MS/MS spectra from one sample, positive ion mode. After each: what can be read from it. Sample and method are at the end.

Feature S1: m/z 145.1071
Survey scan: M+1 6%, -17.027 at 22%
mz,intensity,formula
86.062,100,C4H8NO+ (*CCCC(N)=O)
69.035,5,
60.057,8,
44.016,33,
43.056,17,C3H7+
ID: Likely 4-guanidinobutanamide, NC(=O)CCCN=C(N)N (C5H12N4O, [M+H]+). Confidence 0.76. Retention time: 4.9 min.
Chance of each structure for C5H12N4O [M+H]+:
- 4-guanidinobutanamide, NC(=O)CCCN=C(N)N 0.76
- other 0.24

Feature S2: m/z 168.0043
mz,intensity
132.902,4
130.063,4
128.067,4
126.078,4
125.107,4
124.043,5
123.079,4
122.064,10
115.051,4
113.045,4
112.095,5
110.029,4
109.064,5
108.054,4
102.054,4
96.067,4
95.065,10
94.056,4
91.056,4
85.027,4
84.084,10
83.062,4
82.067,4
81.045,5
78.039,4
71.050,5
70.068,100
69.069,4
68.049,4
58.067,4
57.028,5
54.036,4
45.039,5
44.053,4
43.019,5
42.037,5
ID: Ion formula probably C5H7KNO3+. Another ion of the same compound would help confirm this. Much of the strong signal is not assigned to this ion. Retention time: 5.1 min.

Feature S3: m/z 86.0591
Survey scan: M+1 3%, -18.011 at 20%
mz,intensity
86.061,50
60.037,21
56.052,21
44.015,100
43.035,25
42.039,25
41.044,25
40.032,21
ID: Ion formula probably C4H8NO+. Possibly formed in the source. Much of the strong signal is not assigned to this ion. Retention time: 4.9 min.

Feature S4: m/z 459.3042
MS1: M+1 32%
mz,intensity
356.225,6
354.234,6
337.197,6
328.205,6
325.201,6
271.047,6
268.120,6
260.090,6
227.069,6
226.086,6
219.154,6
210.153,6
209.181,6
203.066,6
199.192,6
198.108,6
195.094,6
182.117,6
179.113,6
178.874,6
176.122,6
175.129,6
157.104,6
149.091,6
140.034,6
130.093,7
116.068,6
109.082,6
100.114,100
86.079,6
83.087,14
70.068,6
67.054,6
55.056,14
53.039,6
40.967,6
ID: Fragments with one fitting formula: 100.114 C6H14N+, 83.087 C6H11+. No formula scored well. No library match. Retention time: 5.0 min.

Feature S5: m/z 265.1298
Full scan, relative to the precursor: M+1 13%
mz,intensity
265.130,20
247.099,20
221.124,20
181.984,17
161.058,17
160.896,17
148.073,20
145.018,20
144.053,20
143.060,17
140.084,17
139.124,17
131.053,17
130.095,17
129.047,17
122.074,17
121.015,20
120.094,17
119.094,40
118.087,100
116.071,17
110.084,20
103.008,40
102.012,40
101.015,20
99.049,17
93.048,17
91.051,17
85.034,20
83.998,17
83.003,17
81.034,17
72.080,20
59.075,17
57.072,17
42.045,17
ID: Fragments with one fitting formula: 118.087 C5H12NO2+, 116.071 C5H10NO2+, 72.080 C4H10N+. Formula candidates: C12H17N4O3+ (74% of fragment height). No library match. Retention time: 4.9 min.

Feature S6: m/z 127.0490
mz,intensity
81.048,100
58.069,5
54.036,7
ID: Composition C5H7N2O2+; not identified further. Much of the strong signal is not assigned to this ion. Retention time: 5.1 min.

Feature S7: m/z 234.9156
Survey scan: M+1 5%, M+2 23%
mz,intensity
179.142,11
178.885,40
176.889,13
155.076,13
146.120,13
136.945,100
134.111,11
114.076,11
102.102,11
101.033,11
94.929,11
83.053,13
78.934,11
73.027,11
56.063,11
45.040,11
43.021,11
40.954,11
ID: No formula scored well. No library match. Retention time: 5.0 min.

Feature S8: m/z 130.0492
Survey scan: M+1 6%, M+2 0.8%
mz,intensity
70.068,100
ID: Ion formula probably C5H8NO3+. Much of the strong signal is not assigned to this ion. Retention time: 5.1 min.

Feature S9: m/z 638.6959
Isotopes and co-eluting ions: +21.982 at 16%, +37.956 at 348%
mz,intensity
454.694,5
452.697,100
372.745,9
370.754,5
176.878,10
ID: Reads as inorganic or metal-containing ion. Confidence 0.80. Retention time: 5.0 min.

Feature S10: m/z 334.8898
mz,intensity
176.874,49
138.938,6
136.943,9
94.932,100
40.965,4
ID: Reads as inorganic or metal-containing ion. Confidence 0.80. Retention time: 5.0 min.

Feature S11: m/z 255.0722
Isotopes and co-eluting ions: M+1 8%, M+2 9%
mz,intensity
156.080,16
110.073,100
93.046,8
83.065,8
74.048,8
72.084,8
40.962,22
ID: Formula candidates: C9H11N4O5+ (46% of fragment height). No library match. Retention time: 4.9 min.

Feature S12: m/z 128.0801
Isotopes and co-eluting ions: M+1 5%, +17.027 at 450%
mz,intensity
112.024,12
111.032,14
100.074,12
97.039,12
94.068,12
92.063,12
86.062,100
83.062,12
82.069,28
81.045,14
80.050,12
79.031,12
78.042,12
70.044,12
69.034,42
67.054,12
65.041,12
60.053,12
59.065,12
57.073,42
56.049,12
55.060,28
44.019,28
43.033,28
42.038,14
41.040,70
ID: Ion formula probably C5H10N3O+. Another ion of the same compound would help confirm this. Much of the strong signal is not assigned to this ion. Retention time: 4.9 min.

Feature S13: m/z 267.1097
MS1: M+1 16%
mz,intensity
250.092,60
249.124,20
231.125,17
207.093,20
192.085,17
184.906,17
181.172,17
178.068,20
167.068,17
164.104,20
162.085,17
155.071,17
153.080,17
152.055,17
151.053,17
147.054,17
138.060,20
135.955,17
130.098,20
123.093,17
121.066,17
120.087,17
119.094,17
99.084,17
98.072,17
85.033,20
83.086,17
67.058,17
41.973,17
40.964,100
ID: Neutral losses: C2H4O2 to 207.093. Fragments with one fitting formula: 123.093 C7H11N2+, 83.086 C6H11+. No formula scored well. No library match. Retention time: 4.9 min.

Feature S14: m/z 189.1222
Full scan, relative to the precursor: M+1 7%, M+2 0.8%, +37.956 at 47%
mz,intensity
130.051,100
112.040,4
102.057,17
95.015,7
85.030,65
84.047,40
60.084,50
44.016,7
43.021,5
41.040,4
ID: Neutral losses: C3H9N to 130.051. No formula scored well. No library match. Retention time: 5.1 min.

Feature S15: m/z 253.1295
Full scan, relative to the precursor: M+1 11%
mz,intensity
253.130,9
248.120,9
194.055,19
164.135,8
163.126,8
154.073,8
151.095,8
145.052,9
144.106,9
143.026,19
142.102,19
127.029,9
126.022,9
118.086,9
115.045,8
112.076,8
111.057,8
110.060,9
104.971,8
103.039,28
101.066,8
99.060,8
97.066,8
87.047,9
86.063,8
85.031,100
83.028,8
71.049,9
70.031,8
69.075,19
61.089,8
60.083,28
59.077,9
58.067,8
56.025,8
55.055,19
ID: Fragments with one fitting formula: 111.057 C5H7N2O+, 103.039 C4H7O3+, 60.083 C3H10N+, 58.067 C3H8N+, 55.055 C4H7+. No formula scored well. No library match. Retention time: 5.1 min.

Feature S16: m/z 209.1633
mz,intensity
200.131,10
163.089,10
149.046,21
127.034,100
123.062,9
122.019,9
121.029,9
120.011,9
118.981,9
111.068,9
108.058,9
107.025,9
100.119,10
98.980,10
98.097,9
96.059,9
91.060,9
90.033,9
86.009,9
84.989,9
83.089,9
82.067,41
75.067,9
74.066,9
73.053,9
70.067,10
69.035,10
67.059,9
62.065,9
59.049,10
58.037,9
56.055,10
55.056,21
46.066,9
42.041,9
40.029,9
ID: Fragments with one fitting formula: 98.097 C6H12N+, 70.067 C4H8N+, 59.049 C3H7O+, 46.066 C2H8N+. No formula scored well. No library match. Retention time: 5.1 min.

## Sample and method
Source: Haliotis discus hannai
Acquired on: ABI Sciex 5600 TripleTOF
Study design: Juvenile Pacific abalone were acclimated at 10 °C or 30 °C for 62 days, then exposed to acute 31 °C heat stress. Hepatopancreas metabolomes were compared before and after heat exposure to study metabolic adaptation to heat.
This injection: acclimation: 30 °C for 62 days; treatment: 31 °C acute heat for 3 hours; method: positive ion mode, HILIC; material: hepatopancreas; heat exposure: group H exposure to 31°C for 3hours
Project: Metabolomics Adaptation of Juvenile Pacific Abalone Haliotis discus hannai to Heat Stress
Repository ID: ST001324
